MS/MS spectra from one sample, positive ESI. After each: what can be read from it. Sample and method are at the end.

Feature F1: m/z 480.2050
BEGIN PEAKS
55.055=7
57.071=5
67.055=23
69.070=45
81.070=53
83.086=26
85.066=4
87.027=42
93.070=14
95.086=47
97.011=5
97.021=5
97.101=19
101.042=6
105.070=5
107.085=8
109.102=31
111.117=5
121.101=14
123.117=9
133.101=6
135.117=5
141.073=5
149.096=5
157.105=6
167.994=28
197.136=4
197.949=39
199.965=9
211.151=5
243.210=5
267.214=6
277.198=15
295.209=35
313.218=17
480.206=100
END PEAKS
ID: By mass alone: 135.117 C10H15+, 133.101 C10H13+, 123.117 C9H15+, 121.101 C9H13+, 111.117 C8H15+, 109.102 C8H13+, 107.085 C8H11+, 105.070 C8H9+, 97.101 C7H13+, 95.086 C7H11+, 93.070 C7H9+, 83.086 C6H11+, 81.070 C6H9+, 69.070 C5H9+, 67.055 C5H7+, 55.055 C4H7+. Elutes at 0.1 min.

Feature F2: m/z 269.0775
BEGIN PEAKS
57.071=20 "C4H9+"
67.055=19 "C5H7+"
69.070=30 "C5H9+"
71.050=25 "C4H7O+"
79.055=16 "C6H7+"
81.070=32 "C6H9+"
82.005=19 "C4H2O2+•"
83.086=18 "C6H11+"
85.065=16 "C5H9O+"
93.071=18 "C7H9+"
95.049=21 "C6H7O+"
95.086=24 "C7H11+"
97.065=26 "C6H9O+"
99.044=18 "C5H7O2+"
109.065=15 "C7H9O+"
111.044=28 "C6H7O2+"
111.081=18 "C7H11O+"
113.060=17 "C6H9O2+"
119.086=16 "C9H11+"
120.056=63
123.081=17 "C8H11O+"
125.060=17 "C7H9O2+"
137.060=16 "C8H9O2+"
151.037=35 "C6H8NaO3+"
153.055=16 "C8H9O3+"
166.065=15
168.068=21
187.111=19
195.054=21
201.042=41
205.122=20
211.074=19 "C12H12NaO2+"
215.106=16
233.117=23
243.064=100 "C12H12NaO4+"
269.077=44 "precursor"
END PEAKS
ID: Ion formula probably C14H14NaO4+. (p = 0.57). Elutes at 2.3 min.

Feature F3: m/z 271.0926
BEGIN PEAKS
55.055=2
57.071=14
69.070=6
71.086=12
81.070=2
83.086=5
85.102=7
89.060=2
95.086=2
97.065=2
97.101=3
103.076=7
107.086=2
109.102=2
111.044=5 "C6H7O2+"
111.081=2
113.060=3
117.091=4
121.101=2
123.081=2
136.050=100 "C6H6N3O+"
137.054=3
154.122=2
167.107=5
229.217=3
END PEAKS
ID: Ion formula probably C12H11N6O2+. This ion alone may not settle the call. (p = 0.89). Elutes at 9.2 min.

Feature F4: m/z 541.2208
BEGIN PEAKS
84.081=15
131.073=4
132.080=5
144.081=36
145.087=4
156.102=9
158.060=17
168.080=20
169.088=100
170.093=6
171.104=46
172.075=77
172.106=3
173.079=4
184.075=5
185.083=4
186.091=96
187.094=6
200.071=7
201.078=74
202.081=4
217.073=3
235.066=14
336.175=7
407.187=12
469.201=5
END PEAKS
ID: By mass alone: 156.102 C8H14NO2+, 144.081 C10H10N+, 84.081 C5H10N+. Elutes at 13.4 min.

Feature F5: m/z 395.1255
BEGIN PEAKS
69.070=9 "C5H9+"
83.073=5
84.045=12 "C4H6NO+"
84.081=100 "C5H10N+"
86.097=73 "C5H12N+"
102.055=20 "C4H8NO2+"
112.112=5 "C7H14N+"
113.107=5 "C6H13N2+"
138.091=7 "C8H12NO+"
140.107=13 "C8H14NO+"
156.102=9 "C8H14NO2+"
158.117=43 "C8H16NO2+"
159.043=6
174.054=6
185.034=7
204.011=11 "C10H6NO2S+"
204.995=10
214.122=5 "C14H16NO+"
218.026=4
220.990=94
242.117=21
250.016=26
259.143=7
260.127=12
270.059=14 "C15H12NO2S+"
285.159=5
288.068=5
303.169=7
306.079=27
313.154=8
323.105=55
331.165=12 "C18H23N2O4+"
341.094=8
349.121=5
359.105=23
377.116=9
END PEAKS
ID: C18H23N2O6S+; most likely C18H22N2O6S as [M+H]+. No structure assigned. Class: Naphthalenes. (p = 0.88). Elutes at 13.5 min.

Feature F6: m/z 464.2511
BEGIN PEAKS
69.071=6 "C5H9+"
73.065=5 "C4H9O+"
85.102=40 "C6H13+"
89.060=100 "C4H9O2+"
117.091=2
129.127=10 "C8H17O+"
133.086=49 "C6H13O3+"
170.096=3
173.153=13 "C10H21O2+"
177.112=14 "C8H17O4+"
195.122=3
217.180=5 "C12H25O3+"
283.175=8 "C12H27O7+"
367.269=10
END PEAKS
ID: [M+NH4]+ of C18H38O10S; a weak lead is CCCCCCOCCOCCOCCOCCOCCOCCOS(=O)(=O)O or something close to it. Class: Organic sulfuric acids and derivatives. (p = 0.52). Elutes at 16.0 min.
Candidates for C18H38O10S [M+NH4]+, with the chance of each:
0.39 CCCCCCOCCOCCOCCOCCOCCOCCOS(=O)(=O)O
0.61 something else

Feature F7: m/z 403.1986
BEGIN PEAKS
57.071=3
69.070=7 "C5H9+"
73.065=5 "C4H9O+"
83.086=3
85.102=45 "C6H13+"
89.060=100 "C4H9O2+"
129.127=5 "C8H17O+"
133.086=33 "C6H13O3+"
151.096=2
173.154=3
177.113=6 "C8H17O4+"
239.148=5
END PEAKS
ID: [M+H]+ of C16H34O9S; a weak lead is CCCCCCOCCOCCOCCOCCOCCOS(=O)(=O)O or something close to it. (p = 0.52). Elutes at 16.4 min.
Candidates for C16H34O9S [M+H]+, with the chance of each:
0.41 CCCCCCOCCOCCOCCOCCOCCOS(=O)(=O)O
0.59 something else

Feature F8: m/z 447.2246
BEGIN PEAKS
57.071=4 "C4H9+"
69.070=4
73.065=5 "C4H9O+"
85.102=48 "C6H13+"
87.045=2
89.060=100 "C4H9O2+"
117.091=3
124.990=4
129.127=5 "C8H17O+"
133.086=31 "C6H13O3+"
170.096=4
173.153=4 "C10H21O2+"
177.112=6 "C8H17O4+"
327.214=7
367.206=3
430.215=3
END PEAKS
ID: C18H39O10S+; most likely C18H38O10S as [M+H]+. No structure assigned. (p = 0.84). Elutes at 16.7 min.
Candidates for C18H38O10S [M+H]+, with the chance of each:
0.43 CCCCCCOCCOCCOCCOCCOCCOCCOS(=O)(=O)O
0.57 something else

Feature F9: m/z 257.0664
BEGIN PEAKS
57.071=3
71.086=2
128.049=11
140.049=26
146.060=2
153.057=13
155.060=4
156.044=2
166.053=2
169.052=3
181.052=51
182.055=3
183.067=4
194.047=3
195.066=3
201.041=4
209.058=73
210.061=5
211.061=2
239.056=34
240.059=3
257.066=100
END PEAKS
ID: C12H9N4O3+; most likely C12H8N4O3 as [M+H]+. No structure assigned. Elutes at 17.3 min.

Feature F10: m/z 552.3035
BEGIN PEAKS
57.070=3
69.070=6 "C5H9+"
73.065=6 "C4H9O+"
85.102=39 "C6H13+"
87.044=3
89.060=100 "C4H9O2+"
117.091=4 "C6H13O2+"
129.127=7 "C8H17O+"
133.086=44 "C6H13O3+"
173.154=7 "C10H21O2+"
177.112=13 "C8H17O4+"
217.179=4
END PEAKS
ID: C22H50NO12S+; most likely C22H46O12S as [M+NH4]+. No structure assigned. Class: Organic sulfuric acids and derivatives. (p = 0.73). Elutes at 17.5 min.
Candidates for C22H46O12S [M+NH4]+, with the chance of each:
0.16 CCCCCCOCCOCCOCCOCCOCCOCCOCCOCCOS(=O)(=O)O (in silico)
0.84 something else

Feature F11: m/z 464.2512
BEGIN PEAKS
57.071=2
69.070=6 "C5H9+"
73.065=5 "C4H9O+"
85.102=41 "C6H13+"
86.097=3
89.060=100 "C4H9O2+"
90.063=2
117.091=3
129.127=9 "C8H17O+"
133.086=47 "C6H13O3+"
170.096=7 "C12H12N+"
173.153=12 "C10H21O2+"
174.091=4 "C11H12NO+"
177.112=13 "C8H17O4+"
195.123=2
217.180=4 "C12H25O3+"
239.148=3
283.174=6
367.268=9
418.218=3
END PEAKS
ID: [M+NH4]+ of C18H38O10S; a weak lead is CCCCCCOCCOCCOCCOCCOCCOCCOS(=O)(=O)O or something close to it. (p = 0.52). Elutes at 18.1 min.
Candidates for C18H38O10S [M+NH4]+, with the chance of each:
0.39 CCCCCCOCCOCCOCCOCCOCCOCCOS(=O)(=O)O
0.61 something else

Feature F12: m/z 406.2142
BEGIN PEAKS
71.086=3
72.045=3
84.081=6 "C5H10N+"
86.097=100 "C5H12N+"
89.060=8
113.107=3
131.049=4 "C9H7O+"
133.086=3
146.097=6 "C10H12N+"
159.067=3
169.089=2
170.096=87 "C12H12N+"
171.104=15
172.112=5 "C12H14N+"
174.091=40 "C11H12NO+"
186.091=7 "C12H12NO+"
187.063=2
202.086=8 "C12H12NO2+"
234.058=22 "C12H12NO2S+"
252.068=7
319.146=10
336.174=96
337.177=9
406.219=12 "precursor"
END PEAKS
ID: [M+H]+ of C21H31N3O3S; a weak lead is CCCC(=O)NCCCCCNS(=O)(=O)c1cccc2c(N(C)C)cccc12 or something close to it. (p = 0.52). Elutes at 18.9 min.
Candidates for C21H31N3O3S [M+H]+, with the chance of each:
0.37 CCCC(=O)NCCCCCNS(=O)(=O)c1cccc2c(N(C)C)cccc12
0.63 something else

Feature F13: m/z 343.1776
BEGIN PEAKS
57.071=29 "C4H9+"
69.070=2
71.086=45 "C5H11+"
89.060=100 "C4H9O2+"
107.070=3
113.132=3
133.086=19 "C6H13O3+"
151.096=33 "C6H15O4+"
263.222=2
END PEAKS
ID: Tentatively 2-[2-(2-octoxyethoxy)ethoxy]ethyl hydrogen sulfate, CCCCCCCCOCCOCCOCCOS(=O)(=O)O (C14H30O7S, [M+H]+). (p = 0.54). Elutes at 19.3 min.
Candidates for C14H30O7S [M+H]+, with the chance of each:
0.54 2-[2-(2-octoxyethoxy)ethoxy]ethyl hydrogen sulfate, CCCCCCCCOCCOCCOCCOS(=O)(=O)O
0.46 something else

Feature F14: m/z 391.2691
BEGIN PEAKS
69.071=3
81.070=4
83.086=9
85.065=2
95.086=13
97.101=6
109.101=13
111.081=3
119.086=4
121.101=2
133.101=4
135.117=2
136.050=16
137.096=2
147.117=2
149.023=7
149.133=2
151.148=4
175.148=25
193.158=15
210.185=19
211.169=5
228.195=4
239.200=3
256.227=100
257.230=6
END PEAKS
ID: By mass alone: 136.050 C6H6N3O+, 109.101 C8H13+, 97.101 C7H13+, 95.086 C7H11+, 83.086 C6H11+. Ranked ion formulas (unconfirmed): C21H35N4O3+ (86% of fragment height). Elutes at 19.6 min.

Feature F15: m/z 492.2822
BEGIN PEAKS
57.071=18 "C4H9+"
69.071=4 "C5H9+"
71.086=33 "C5H11+"
73.065=4 "C4H9O+"
89.060=100 "C4H9O2+"
113.132=4 "C8H17+"
117.091=3
133.086=45 "C6H13O3+"
134.089=2
157.158=7 "C10H21O+"
170.097=4 "C12H12N+"
177.112=14 "C8H17O4+"
195.122=2
201.185=8 "C12H25O2+"
226.155=11
283.175=7 "C12H27O7+"
336.173=3
395.299=7
END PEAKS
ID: Tentatively CCCCCCCCOCCOCCOCCOCCOCCOCCOS(=O)(=O)O (C20H42O10S, [M+NH4]+). (p = 0.52). Elutes at 20.3 min.
Candidates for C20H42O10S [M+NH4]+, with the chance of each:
0.52 CCCCCCCCOCCOCCOCCOCCOCCOCCOS(=O)(=O)O
0.48 something else

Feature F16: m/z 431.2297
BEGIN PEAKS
57.071=24 "C4H9+"
69.070=5 "C5H9+"
71.086=40 "C5H11+"
73.065=5 "C4H9O+"
89.060=100 "C4H9O2+"
98.984=4
133.086=36 "C6H13O3+"
177.112=4
239.148=4
413.075=2
END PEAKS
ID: [M+H]+ of C18H38O9S; a weak lead is CCCCCCCCOCCOCCOCCOCCOCCOS(=O)(=O)O or something close to it. (p = 0.53). Elutes at 20.3 min.
Candidates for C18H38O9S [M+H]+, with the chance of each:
0.49 CCCCCCCCOCCOCCOCCOCCOCCOS(=O)(=O)O
0.51 something else

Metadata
Source given for the study: environmental samples
This injection: method: carboxylic derivatization
Project: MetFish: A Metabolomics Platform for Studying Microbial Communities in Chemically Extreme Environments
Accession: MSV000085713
